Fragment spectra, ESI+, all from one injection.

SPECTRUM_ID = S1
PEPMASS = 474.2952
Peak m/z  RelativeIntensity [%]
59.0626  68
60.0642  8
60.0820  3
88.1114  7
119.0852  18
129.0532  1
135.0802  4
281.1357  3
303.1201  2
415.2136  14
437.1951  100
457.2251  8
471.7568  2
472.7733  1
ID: Fragments with one fitting formula: 119.0852 C9H11+, 88.1114 C5H14N+. Observed at 47 s.

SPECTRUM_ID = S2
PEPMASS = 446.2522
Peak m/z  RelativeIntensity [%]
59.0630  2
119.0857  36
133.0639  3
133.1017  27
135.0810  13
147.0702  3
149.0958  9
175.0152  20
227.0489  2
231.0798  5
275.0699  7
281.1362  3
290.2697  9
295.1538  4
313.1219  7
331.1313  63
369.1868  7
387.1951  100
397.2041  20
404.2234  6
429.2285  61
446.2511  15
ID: Losses from the precursor: NH3 to 429.2285. Fragments with one fitting formula: 135.0810 C9H11O+, 133.1017 C10H13+, 119.0857 C9H11+. Observed at 49 s.

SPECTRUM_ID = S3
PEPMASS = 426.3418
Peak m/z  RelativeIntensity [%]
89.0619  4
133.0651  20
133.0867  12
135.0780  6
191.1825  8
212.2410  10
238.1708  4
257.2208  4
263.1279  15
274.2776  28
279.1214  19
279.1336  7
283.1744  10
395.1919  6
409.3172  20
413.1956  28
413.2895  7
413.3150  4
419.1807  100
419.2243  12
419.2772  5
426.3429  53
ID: Losses from the precursor: NH3 to 409.3172. Fragments with one fitting formula: 133.0867 C6H13O3+. Observed at 52 s.

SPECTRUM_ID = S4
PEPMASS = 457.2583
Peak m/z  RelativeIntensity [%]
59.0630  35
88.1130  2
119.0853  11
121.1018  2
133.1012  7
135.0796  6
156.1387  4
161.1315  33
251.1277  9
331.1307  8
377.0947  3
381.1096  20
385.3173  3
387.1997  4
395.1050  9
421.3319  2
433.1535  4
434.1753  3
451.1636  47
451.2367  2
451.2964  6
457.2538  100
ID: Fragments with one fitting formula: 156.1387 C9H18NO+, 133.1012 C10H13+, 119.0853 C9H11+. Observed at 54 s.

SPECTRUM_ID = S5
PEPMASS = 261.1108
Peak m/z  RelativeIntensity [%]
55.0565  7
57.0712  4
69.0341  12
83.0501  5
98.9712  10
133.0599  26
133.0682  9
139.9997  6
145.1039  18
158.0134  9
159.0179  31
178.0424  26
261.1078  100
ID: Fragments with one fitting formula: 83.0501 C5H7O+, 69.0341 C4H5O+. Observed at 56 s.

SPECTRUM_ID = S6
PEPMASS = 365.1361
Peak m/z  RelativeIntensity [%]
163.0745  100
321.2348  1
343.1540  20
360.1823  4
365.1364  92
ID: [M+Na]+ of C20H22O5; a weak lead is Di(propylene glycol) dibenzoate, CC(COCC(C)OC(=O)c1ccccc1)OC(=O)c1ccccc1 or something close to it. Another ion of the same compound would help confirm this. Confidence 0.58. Observed at 57 s.
Peaks: 163.0745 = C10H11O2+ | 365.1364 = C20H22NaO5+ precursor

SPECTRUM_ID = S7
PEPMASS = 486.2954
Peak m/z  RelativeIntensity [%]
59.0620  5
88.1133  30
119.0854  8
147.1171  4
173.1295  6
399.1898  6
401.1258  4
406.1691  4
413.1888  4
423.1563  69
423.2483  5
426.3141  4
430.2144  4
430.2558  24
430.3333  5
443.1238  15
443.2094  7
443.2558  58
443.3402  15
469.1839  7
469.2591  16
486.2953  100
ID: Fragments with one fitting formula: 147.1171 C11H15+, 119.0854 C9H11+. Observed at 61 s.

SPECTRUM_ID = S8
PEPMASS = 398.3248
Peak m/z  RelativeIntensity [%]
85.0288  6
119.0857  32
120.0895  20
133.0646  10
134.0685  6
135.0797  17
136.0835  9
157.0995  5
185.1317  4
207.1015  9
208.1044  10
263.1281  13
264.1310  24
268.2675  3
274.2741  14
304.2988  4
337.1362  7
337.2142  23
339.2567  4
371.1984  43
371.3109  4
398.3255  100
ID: Fragments with one fitting formula: 119.0857 C9H11+, 85.0288 C4H5O2+. Observed at 63 s.

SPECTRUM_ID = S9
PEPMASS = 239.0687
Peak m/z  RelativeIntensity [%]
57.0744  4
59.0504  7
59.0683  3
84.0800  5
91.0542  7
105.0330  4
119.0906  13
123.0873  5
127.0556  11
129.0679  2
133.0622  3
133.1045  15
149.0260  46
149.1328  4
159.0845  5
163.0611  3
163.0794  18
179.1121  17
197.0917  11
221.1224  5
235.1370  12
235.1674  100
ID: Best ion formula, uncertain: C15H11O3+. The call may need more than this one scan. Some main peaks are unassigned, so the spectrum may be mixed. Observed at 64 s.

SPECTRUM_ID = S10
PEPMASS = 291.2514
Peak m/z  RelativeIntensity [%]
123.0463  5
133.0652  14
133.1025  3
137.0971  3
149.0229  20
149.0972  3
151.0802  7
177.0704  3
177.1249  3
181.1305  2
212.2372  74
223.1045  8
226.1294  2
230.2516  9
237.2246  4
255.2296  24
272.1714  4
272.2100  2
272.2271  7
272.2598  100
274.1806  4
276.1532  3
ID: Best ion formula, uncertain: C16H35O4+. Possibly formed in the source. Some main peaks are unassigned, so the spectrum may be mixed. Observed at 72 s.

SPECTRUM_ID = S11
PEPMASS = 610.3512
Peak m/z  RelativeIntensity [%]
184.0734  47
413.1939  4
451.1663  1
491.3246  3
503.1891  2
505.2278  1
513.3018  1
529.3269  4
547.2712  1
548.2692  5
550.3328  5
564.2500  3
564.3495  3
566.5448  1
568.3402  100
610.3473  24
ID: Best ion formula, uncertain: C32H53NO8P+. A better scan would help confirm this. Confidence 0.58. Observed at 76 s.
Peaks: 184.0734 = C5H15NO4P+ | 550.3328 = C30H49NO6P+ | 568.3402 = C30H51NO7P+ | 610.3473 = C32H53NO8P+ precursor

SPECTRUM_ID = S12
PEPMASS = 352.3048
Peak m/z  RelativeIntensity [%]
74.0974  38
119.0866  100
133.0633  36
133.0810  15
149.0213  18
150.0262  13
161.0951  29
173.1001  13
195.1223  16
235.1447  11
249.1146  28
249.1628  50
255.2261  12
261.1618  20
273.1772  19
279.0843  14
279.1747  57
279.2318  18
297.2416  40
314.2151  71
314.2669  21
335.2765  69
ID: Fragments with one fitting formula: 119.0866 C9H11+, 74.0974 C4H12N+. Observed at 77 s.

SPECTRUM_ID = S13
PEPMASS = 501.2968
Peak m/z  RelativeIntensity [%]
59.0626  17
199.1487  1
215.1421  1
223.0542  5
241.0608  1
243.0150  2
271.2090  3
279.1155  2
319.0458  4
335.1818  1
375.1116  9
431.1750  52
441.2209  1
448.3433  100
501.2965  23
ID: Best ion formula, uncertain: C24H47NaO7P+. Another ion of the same compound would help confirm this. Some main peaks are unassigned, so the spectrum may be mixed. Observed at 78 s.

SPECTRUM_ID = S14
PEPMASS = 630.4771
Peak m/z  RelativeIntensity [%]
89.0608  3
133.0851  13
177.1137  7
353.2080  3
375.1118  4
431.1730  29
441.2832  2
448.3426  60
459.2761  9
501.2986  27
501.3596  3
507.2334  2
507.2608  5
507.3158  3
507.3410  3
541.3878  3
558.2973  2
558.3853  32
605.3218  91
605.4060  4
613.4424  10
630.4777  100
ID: Best ion formula, uncertain: C31H68NO11+. The call may need more than this one scan. Some main peaks are unassigned, so the spectrum may be mixed. Observed at 78 s.

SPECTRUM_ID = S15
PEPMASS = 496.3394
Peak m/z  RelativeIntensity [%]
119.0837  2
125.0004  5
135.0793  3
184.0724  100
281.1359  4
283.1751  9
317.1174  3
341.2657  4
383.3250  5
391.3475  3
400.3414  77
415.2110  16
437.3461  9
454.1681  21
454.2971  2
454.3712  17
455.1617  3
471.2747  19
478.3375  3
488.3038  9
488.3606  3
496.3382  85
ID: Composition C24H51NO7P+; not identified further. A better scan would help confirm this. Confidence 0.94. Observed at 83 s.
Peaks: 125.0004 = C2H6O4P+ | 184.0724 = C9H12O4+• | 400.3414 = C23H46NO4+ | 496.3382 = C24H51NO7P+ precursor

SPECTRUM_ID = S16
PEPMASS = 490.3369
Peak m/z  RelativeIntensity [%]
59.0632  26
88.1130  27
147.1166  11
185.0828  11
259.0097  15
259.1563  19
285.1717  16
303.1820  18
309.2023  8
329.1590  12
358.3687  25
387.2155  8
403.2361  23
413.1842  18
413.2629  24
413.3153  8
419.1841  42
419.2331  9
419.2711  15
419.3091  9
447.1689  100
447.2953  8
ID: Fragments with one fitting formula: 147.1166 C11H15+, 88.1130 C5H14N+. Observed at 86 s.

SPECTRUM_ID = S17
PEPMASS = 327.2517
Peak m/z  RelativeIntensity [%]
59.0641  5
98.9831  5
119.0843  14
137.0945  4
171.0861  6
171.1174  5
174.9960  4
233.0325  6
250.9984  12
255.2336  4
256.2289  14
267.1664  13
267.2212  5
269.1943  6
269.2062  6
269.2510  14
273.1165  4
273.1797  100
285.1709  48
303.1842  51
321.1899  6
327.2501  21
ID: Best ion formula, uncertain: C19H35O4+. The call may need more than this one scan. Some main peaks are unassigned, so the spectrum may be mixed. Observed at 90 s.

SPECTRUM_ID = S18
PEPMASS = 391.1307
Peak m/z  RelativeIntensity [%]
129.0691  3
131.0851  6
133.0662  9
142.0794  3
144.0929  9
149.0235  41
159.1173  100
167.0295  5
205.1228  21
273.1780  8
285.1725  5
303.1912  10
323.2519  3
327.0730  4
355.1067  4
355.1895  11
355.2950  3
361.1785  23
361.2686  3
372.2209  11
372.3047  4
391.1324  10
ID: Fragments with one fitting formula: 159.1173 C12H15+, 131.0851 C10H11+. Observed at 90 s.

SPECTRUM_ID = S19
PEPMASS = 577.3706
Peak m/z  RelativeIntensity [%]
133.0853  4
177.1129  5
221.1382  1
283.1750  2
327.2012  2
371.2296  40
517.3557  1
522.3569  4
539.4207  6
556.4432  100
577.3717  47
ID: Composition C28H58KO9+; not identified further. Another ion of the same compound would help confirm this. Some main peaks are unassigned, so the spectrum may be mixed. Observed at 91 s.

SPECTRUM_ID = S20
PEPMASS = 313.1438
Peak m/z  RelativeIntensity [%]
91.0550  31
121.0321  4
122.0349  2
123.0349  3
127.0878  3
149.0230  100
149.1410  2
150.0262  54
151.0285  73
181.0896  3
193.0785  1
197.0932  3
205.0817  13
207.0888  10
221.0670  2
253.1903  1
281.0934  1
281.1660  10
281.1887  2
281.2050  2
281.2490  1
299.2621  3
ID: Likely Benzyl butyl phthalate, CCCCOC(=O)c1ccccc1C(=O)OCc1ccccc1 or a close isomer (C19H20O4, [M+H]+). Some main peaks are unassigned, so the spectrum may be mixed. Observed at 92 s.

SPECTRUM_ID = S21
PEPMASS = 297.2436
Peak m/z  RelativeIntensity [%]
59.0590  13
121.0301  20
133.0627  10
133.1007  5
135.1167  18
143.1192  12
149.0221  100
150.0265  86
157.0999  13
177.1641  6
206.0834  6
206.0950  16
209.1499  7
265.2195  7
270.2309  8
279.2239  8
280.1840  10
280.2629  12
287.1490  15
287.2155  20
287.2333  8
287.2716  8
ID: Fragments with one fitting formula: 135.1167 C10H15+. Observed at 95 s.

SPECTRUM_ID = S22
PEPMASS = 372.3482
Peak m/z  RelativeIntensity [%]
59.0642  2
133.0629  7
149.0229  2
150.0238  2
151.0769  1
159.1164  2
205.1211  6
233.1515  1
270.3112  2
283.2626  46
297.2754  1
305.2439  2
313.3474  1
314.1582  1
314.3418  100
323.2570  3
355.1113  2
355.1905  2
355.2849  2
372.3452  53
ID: Best ion formula, uncertain: C22H46NO3+. A better scan would help confirm this. Confidence 0.68. Observed at 102 s.
Structure candidates for C22H46NO3 [M]+, most likely first: 2-hexadecanoyloxyethyl-(2-hydroxyethyl)-dimethylazanium, CCCCCCCCCCCCCCCC(=O)OCC[N+](C)(C)CCO, p=0.23 | not listed, p=0.77
Peaks: 283.2626 = C18H35O2+ | 314.3418 = C20H44NO+ | 372.3452 = C22H46NO3+ precursor

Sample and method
Source: Mus musculus
Material: retinal tissue
Time: 1 year old
Genotype: wild type
Project: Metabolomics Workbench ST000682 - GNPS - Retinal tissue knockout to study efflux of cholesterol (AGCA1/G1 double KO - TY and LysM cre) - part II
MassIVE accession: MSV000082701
